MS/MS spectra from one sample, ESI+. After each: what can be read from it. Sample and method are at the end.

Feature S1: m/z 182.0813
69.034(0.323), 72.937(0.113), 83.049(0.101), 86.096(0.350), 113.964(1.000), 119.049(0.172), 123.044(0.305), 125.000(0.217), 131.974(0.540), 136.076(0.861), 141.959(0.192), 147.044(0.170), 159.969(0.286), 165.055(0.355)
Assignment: Ion formula C9H12NO3+; adduct and structure open. Elutes at 60 s.

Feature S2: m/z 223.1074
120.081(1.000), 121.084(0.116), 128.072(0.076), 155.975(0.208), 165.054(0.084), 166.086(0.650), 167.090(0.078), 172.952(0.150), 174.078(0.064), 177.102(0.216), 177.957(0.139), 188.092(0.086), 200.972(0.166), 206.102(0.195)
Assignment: Likely Glycyl-phenylalanine, NCC(=O)NC(Cc1ccccc1)C(=O)O or a close isomer (C11H14N2O3, [M+H]+). Class: Carboxylic acids and derivatives. Estimated probability 0.82. Elutes at 61 s.
Ranked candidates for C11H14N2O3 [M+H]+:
  Glycyl-phenylalanine, NCC(=O)NC(Cc1ccccc1)C(=O)O, p=82%
  not listed, p=18%
Annotated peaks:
  177.102 C10H13N2O+
  166.086 C9H12NO2+
  165.054 C9H9O3+
  120.081 C8H10N+

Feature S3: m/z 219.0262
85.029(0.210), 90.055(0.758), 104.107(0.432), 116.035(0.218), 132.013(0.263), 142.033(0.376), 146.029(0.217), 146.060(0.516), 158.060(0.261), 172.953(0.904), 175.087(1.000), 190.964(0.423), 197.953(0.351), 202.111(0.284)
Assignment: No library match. Formula: undetermined. Fragments with one fitting formula: 90.055 C3H8NO2+, 85.029 C4H5O2+. Elutes at 62 s.

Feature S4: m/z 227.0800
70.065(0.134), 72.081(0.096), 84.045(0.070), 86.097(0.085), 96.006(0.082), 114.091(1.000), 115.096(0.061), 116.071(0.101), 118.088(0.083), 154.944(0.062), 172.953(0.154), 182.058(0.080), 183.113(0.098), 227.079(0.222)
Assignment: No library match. Ranked ion formulas (unconfirmed): C6H16N2O5P+, score 0.10. Fragments with one fitting formula: 116.071 C5H10NO2+, 86.097 C5H12N+, 84.045 C4H6NO+, 72.081 C4H10N+, 70.065 C4H8N+. Elutes at 63 s.

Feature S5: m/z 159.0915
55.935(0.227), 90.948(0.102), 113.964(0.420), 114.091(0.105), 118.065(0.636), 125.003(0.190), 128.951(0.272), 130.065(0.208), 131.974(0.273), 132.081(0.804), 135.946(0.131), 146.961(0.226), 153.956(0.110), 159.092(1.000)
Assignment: Ion formula C10H11N2+; adduct and structure open. Elutes at 67 s.

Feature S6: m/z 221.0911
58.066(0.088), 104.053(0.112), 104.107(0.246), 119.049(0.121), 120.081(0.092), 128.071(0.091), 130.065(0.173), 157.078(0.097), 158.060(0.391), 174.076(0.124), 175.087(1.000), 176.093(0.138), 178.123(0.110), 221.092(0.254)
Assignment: Ion C11H13N2O3+, likely [M+H]+ of C11H12N2O3; structure open. Estimated probability 0.80. Elutes at 69 s.
Ranked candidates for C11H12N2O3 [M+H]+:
  2-hydroxy-tryptophan, NC(Cc1c(O)[nH]c2ccccc12)C(=O)O, p=15%
  Oxindolylalanine, NC(CC1C(=O)Nc2ccccc21)C(=O)O, p=11%
  not listed, p=74%
Annotated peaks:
  221.092 C11H13N2O3+ precursor
  175.087 C10H11N2O+
  158.060 C10H8NO+
  130.065 C9H8N+
  128.071 C6H10NO2+
  120.081 C8H10N+
  119.049 C8H7O+
  58.066 C3H8N+

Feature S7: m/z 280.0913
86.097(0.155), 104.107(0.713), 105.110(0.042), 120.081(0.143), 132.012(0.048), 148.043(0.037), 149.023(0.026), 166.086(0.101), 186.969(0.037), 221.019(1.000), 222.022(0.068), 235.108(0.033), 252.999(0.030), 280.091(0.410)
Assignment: Likely Glycero-3-phosphocholine, C[N+](C)(C)CCOP(=O)([O-])OCC(O)CO (C8H20NO6P, [M+Na]+). Estimated probability 0.72. Elutes at 72 s.
Ranked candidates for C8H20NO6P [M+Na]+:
  Glycero-3-phosphocholine, C[N+](C)(C)CCOP(=O)([O-])OCC(O)CO, p=72%
  beta-glycerylphosphocholine, C[N+](C)(C)CCOP(=O)([O-])OC(CO)CO, p=5%
  not listed, p=23%
Annotated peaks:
  280.091 C8H20NNaO6P+ precursor
  221.019 C5H11NaO6P+ (*CCOP(=O)([O-])OCC(O)CO)
  120.081 C8H10N+
  104.107 C5H14NO+ choline
  86.097 C5H12N+

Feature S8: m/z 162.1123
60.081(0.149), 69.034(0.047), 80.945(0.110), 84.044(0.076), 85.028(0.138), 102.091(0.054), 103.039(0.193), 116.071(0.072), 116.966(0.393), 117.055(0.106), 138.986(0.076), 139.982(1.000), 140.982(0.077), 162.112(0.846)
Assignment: Ion formula C7H16NO3+; adduct and structure open. Some main peaks are unassigned, so the spectrum may be mixed. Elutes at 72 s.

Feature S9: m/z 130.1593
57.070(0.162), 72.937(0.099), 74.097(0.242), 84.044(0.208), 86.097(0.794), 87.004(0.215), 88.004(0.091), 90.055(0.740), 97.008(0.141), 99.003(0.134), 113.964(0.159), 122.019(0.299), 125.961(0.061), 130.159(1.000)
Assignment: Ion formula C8H20N+; adduct and structure open. Elutes at 82 s.

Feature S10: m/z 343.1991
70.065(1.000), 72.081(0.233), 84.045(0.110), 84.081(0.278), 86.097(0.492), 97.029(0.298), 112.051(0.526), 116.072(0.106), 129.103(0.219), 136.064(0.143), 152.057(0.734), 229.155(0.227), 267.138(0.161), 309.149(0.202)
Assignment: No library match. Formula: undetermined. Fragments with one fitting formula: 86.097 C5H12N+, 84.081 C5H10N+, 84.045 C4H6NO+, 72.081 C4H10N+, 70.065 C4H8N+. Often a marker: 84.081 (lysine or pipecolate immonium), 70.065 (proline immonium); isomers are possible. Elutes at 87 s.

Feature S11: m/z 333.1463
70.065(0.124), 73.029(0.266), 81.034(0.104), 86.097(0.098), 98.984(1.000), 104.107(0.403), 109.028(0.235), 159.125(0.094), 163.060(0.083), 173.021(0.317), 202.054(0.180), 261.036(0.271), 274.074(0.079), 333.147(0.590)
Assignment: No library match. Formula: undetermined. Fragments with one fitting formula: 104.107 C5H14NO+, 86.097 C5H12N+, 73.029 C3H5O2+, 70.065 C4H8N+. Often a marker: 104.107 (choline); isomers are possible. Elutes at 88 s.

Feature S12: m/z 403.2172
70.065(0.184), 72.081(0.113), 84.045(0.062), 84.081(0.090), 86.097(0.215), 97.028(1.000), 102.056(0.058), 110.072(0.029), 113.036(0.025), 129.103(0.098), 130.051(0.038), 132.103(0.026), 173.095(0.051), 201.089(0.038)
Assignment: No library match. Formula: undetermined. Fragments with one fitting formula: 102.056 C4H8NO2+, 86.097 C5H12N+, 84.081 C5H10N+, 84.045 C4H6NO+, 72.081 C4H10N+, 70.065 C4H8N+. Often a marker: 86.097 (leucine or isoleucine immonium), 70.065 (proline immonium); isomers are possible. Elutes at 90 s.

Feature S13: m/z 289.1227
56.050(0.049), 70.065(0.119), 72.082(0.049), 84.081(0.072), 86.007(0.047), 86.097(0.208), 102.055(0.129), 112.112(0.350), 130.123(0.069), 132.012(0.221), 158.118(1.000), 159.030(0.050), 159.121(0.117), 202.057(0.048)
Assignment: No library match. Ranked ion formulas (unconfirmed): C12H21N2O4S+, score 0.53. The first would be C12H20N2O4S as [M+H]+. Under C12H21N2O4S+: main product ions: 158.118 C8H16NO2+, 132.012 C4H6NO2S+, 130.123 C7H16NO+, 112.112 C7H14N+, 102.055 C4H8NO2+, 86.097 C5H12N+, 86.007 C3H4NS+, 84.081 C5H10N+, 72.082 C4H10N+, 70.065 C4H8N+, 56.050 C3H6N+. Elutes at 92 s.

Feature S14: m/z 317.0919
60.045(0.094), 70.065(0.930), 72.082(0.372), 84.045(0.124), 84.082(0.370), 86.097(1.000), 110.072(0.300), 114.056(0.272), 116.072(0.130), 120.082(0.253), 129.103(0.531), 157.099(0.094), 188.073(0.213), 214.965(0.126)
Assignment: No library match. Formula: undetermined. Fragments with one fitting formula: 120.082 C8H10N+, 116.072 C5H10NO2+, 114.056 C5H8NO2+, 86.097 C5H12N+, 84.082 C5H10N+, 84.045 C4H6NO+, 72.082 C4H10N+, 70.065 C4H8N+, 60.045 C2H6NO+. Often a marker: 120.082 (phenylalanine immonium), 86.097 (leucine or isoleucine immonium), 84.082 (lysine or pipecolate immonium); isomers are possible. Elutes at 92 s.

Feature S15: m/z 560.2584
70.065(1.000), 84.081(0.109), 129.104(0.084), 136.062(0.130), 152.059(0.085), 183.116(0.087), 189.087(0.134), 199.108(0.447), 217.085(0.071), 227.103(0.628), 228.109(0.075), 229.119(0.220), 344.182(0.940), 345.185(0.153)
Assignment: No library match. Formula: undetermined. Fragments with one fitting formula: 84.081 C5H10N+, 70.065 C4H8N+. Often a marker: 70.065 (proline immonium); isomers are possible. Elutes at 96 s.

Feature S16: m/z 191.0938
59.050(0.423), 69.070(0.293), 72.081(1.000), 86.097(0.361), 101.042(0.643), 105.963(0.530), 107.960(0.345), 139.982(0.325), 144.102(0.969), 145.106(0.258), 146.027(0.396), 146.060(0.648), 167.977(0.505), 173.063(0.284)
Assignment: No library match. Formula: undetermined. Fragments with one fitting formula: 86.097 C5H12N+, 72.081 C4H10N+, 69.070 C5H9+, 59.050 C3H7O+. Often a marker: 86.097 (leucine or isoleucine immonium); isomers are possible. Elutes at 98 s.

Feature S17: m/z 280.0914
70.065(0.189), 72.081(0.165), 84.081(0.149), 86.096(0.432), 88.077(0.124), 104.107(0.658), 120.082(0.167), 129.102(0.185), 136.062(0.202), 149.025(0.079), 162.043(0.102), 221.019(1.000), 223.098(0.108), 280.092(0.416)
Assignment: Likely Glycero-3-phosphocholine, C[N+](C)(C)CCOP(=O)([O-])OCC(O)CO (C8H20NO6P, [M+Na]+). Class: Glycerophospholipids. Estimated probability 0.73. Elutes at 106 s.
Ranked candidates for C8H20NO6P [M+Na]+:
  Glycero-3-phosphocholine, C[N+](C)(C)CCOP(=O)([O-])OCC(O)CO, p=73%
  beta-glycerylphosphocholine, C[N+](C)(C)CCOP(=O)([O-])OC(CO)CO, p=7%
  not listed, p=20%
Annotated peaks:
  280.092 C8H20NNaO6P+ precursor
  221.019 C5H11NaO6P+ (*CCOP(=O)([O-])OCC(O)CO)
  104.107 C5H14NO+ choline
  88.077 C4H10NO+
  86.096 C5H12N+
  84.081 C5H10N+
  72.081 C4H10N+
  70.065 C4H8N+

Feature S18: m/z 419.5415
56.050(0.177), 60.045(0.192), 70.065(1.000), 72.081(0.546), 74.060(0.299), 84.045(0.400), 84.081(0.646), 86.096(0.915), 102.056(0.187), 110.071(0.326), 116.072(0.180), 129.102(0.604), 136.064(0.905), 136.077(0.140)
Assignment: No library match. Formula: undetermined. Fragments with one fitting formula: 116.072 C5H10NO2+, 102.056 C4H8NO2+, 86.096 C5H12N+, 84.081 C5H10N+, 84.045 C4H6NO+, 74.060 C3H8NO+, 72.081 C4H10N+, 70.065 C4H8N+, 60.045 C2H6NO+, 56.050 C3H6N+. Often a marker: 86.096 (leucine or isoleucine immonium), 84.081 (lysine or pipecolate immonium), 84.045 (glutamate or glutamine fragment); isomers are possible. Elutes at 108 s.

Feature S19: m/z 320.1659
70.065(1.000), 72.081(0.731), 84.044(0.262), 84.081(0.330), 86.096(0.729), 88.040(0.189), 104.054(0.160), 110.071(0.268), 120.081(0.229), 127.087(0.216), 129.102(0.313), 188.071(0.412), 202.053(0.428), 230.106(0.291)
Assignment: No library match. Ranked ion formulas (unconfirmed): C18H26NO2S+, score 0.09. Fragments with one fitting formula: 120.081 C8H10N+, 88.040 C3H6NO2+, 86.096 C5H12N+, 84.081 C5H10N+, 84.044 C4H6NO+, 72.081 C4H10N+, 70.065 C4H8N+. Often a marker: 120.081 (phenylalanine immonium), 86.096 (leucine or isoleucine immonium), 84.081 (lysine or pipecolate immonium); isomers are possible. Elutes at 109 s.

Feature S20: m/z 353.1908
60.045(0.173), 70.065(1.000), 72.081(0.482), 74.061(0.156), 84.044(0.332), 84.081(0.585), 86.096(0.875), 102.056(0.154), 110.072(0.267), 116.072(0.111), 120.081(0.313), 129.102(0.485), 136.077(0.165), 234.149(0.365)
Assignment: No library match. Formula: undetermined. Fragments with one fitting formula: 120.081 C8H10N+, 116.072 C5H10NO2+, 102.056 C4H8NO2+, 86.096 C5H12N+, 84.081 C5H10N+, 84.044 C4H6NO+, 74.061 C3H8NO+, 72.081 C4H10N+, 70.065 C4H8N+, 60.045 C2H6NO+. Often a marker: 120.081 (phenylalanine immonium), 84.081 (lysine or pipecolate immonium), 84.044 (glutamate or glutamine fragment); isomers are possible. Elutes at 111 s.

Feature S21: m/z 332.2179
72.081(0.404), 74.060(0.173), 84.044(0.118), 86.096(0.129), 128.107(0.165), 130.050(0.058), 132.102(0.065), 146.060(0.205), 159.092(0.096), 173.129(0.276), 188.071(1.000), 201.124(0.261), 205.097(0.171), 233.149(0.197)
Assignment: Ion C15H30N3O5+, likely [M+H]+ of C15H29N3O5; structure open. Estimated probability 0.93. Elutes at 119 s.
Annotated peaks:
  233.149 C10H21N2O4+
  201.124 C9H17N2O3+
  173.129 C8H17N2O2+
  159.092 C10H11N2+
  146.060 C9H8NO+
  132.102 C6H14NO2+
  130.050 C5H8NO3+
  128.107 C7H14NO+
  86.096 C5H12N+
  84.044 C4H6NO+
  74.060 C3H8NO+
  72.081 C4H10N+

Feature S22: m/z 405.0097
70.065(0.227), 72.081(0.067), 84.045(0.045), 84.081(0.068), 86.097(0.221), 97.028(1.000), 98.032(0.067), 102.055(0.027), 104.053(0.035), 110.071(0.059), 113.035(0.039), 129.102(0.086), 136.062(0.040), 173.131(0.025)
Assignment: Likely Uridine 5'-diphosphate, O=c1ccn(C2OC(COP(=O)(O)OP(=O)(O)O)C(O)C2O)c(=O)[nH]1 (C9H14N2O12P2, [M+H]+). Class: Pyrimidine nucleotides. Estimated probability 0.73. Elutes at 120 s.
Ranked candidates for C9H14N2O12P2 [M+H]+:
  Uridine 5'-diphosphate, O=c1ccn(C2OC(COP(=O)(O)OP(=O)(O)O)C(O)C2O)c(=O)[nH]1, p=73%
  not listed, p=27%
Annotated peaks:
  129.102 C6H13N2O+
  97.028 C5H5O2+
  86.097 C5H12N+
  84.081 C5H10N+
  84.045 C4H6NO+
  72.081 C4H10N+
  70.065 C4H8N+

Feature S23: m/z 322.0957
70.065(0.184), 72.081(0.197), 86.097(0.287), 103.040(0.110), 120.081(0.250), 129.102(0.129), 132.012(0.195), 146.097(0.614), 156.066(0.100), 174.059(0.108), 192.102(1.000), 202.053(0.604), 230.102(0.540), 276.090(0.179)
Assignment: Ion formula probably C12H20NO7S+. Estimated probability 0.52. Elutes at 125 s.
Annotated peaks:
  276.090 C11H18NO5S+
  230.102 C10H16NO5+
  202.053 C8H12NO3S+
  192.102 C11H14NO2+
  174.059 C7H12NO2S+
  156.066 C7H10NO3+
  146.097 C10H12N+
  132.012 C4H6NO2S+
  120.081 C8H10N+
  103.040 C4H7O3+
  86.097 C5H12N+
  72.081 C4H10N+
  70.065 C4H8N+

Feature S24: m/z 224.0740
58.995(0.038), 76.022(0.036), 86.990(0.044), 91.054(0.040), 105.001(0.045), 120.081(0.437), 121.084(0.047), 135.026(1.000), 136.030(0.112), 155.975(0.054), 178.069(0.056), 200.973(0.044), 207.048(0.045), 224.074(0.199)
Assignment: [M+H]+ of C11H13NO2S; best candidate, uncertain: 2-benzyl-1,3-thiazolidine-4-carboxylic acid, O=C(O)C1CSC(Cc2ccccc2)N1. Class: Carboxylic acids and derivatives. Estimated probability 0.67. Elutes at 126 s.
Ranked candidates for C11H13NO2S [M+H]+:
  2-benzyl-1,3-thiazolidine-4-carboxylic acid, O=C(O)C1CSC(Cc2ccccc2)N1, p=67%
  2-(4-methylphenyl)-1,3-thiazolidine-4-carboxylic acid, Cc1ccc(C2NC(C(=O)O)CS2)cc1, p=4%
  not listed, p=29%
Annotated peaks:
  224.074 C11H14NO2S+ precursor
  207.048 C11H11O2S+
  178.069 C10H12NS+
  135.026 C8H7S+
  120.081 C8H10N+
  105.001 C3H5O2S+
  91.054 C7H7+
  86.990 C3H3OS+

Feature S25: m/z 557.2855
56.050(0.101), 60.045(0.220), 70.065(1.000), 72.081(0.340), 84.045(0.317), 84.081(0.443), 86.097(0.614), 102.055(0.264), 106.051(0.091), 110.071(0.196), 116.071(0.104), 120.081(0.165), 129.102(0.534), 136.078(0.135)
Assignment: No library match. Formula: undetermined. Fragments with one fitting formula: 120.081 C8H10N+, 116.071 C5H10NO2+, 102.055 C4H8NO2+, 86.097 C5H12N+, 84.081 C5H10N+, 84.045 C4H6NO+, 72.081 C4H10N+, 70.065 C4H8N+, 60.045 C2H6NO+, 56.050 C3H6N+. Often a marker: 120.081 (phenylalanine immonium), 86.097 (leucine or isoleucine immonium), 84.081 (lysine or pipecolate immonium); isomers are possible. Elutes at 144 s.

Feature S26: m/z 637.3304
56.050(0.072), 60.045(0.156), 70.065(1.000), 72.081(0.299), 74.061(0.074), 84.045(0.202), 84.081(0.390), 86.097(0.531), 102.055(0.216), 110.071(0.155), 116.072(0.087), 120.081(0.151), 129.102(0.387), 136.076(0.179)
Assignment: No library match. Formula: undetermined. Fragments with one fitting formula: 120.081 C8H10N+, 102.055 C4H8NO2+, 86.097 C5H12N+, 84.081 C5H10N+, 84.045 C4H6NO+, 74.061 C3H8NO+, 72.081 C4H10N+, 70.065 C4H8N+, 60.045 C2H6NO+, 56.050 C3H6N+. Often a marker: 120.081 (phenylalanine immonium), 86.097 (leucine or isoleucine immonium), 84.081 (lysine or pipecolate immonium); isomers are possible. Elutes at 145 s.

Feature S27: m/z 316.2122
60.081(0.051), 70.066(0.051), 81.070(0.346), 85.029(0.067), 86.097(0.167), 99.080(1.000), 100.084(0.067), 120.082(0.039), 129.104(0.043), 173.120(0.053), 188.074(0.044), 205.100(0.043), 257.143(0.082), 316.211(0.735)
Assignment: Ion formula probably C16H30NO5+. This spectrum alone may not be enough to confirm it. Estimated probability 0.60. Elutes at 145 s.
Annotated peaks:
  316.211 C16H30NO5+ precursor
  99.080 C6H11O+
  86.097 C5H12N+
  85.029 C4H5O2+
  81.070 C6H9+
  70.066 C4H8N+
  60.081 C3H10N+

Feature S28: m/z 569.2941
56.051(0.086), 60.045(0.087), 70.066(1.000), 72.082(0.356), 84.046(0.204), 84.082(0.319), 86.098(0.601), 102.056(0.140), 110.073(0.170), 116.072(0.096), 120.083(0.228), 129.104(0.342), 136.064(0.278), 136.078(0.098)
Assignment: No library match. Formula: undetermined. Fragments with one fitting formula: 102.056 C4H8NO2+, 86.098 C5H12N+, 84.082 C5H10N+, 84.046 C4H6NO+, 72.082 C4H10N+, 70.066 C4H8N+, 60.045 C2H6NO+, 56.051 C3H6N+. Often a marker: 86.098 (leucine or isoleucine immonium), 84.082 (lysine or pipecolate immonium), 84.046 (glutamate or glutamine fragment); isomers are possible. Elutes at 147 s.

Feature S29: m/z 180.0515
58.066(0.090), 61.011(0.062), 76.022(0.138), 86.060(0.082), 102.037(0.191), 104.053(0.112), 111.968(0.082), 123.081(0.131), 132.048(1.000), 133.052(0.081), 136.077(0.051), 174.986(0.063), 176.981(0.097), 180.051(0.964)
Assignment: Ion formula probably C6H14NOS2+. Estimated probability 0.74. Elutes at 150 s.
Ranked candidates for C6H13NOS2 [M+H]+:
  N-ethyl-N-[methylsulfanyl(sulfinyl)methyl]ethanamine, CCN(CC)C(SC)=S=O, p=19%
  not listed, p=81%
Annotated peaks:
  180.051 C6H14NOS2+ precursor
  132.048 C5H10NOS+
  104.053 C4H10NS+
  102.037 C4H8NS+
  86.060 C4H8NO+
  76.022 C2H6NS+
  61.011 C2H5S+
  58.066 C3H8N+

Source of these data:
Organism or sample type: Mus musculus
Acquired on: Q-Exactive
Preparation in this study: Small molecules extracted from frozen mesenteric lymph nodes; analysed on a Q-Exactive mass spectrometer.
Treatment: room air control
Time: 8 weeks
Genotype: LDLR knockout
Latitude and longitude as deposited: 32.84 N, 117.26 W
Material: mesenteric lymph node
Medium: high-fat diet
Dataset: Mouse Mesenteric Lymph Node Metabolites
Repository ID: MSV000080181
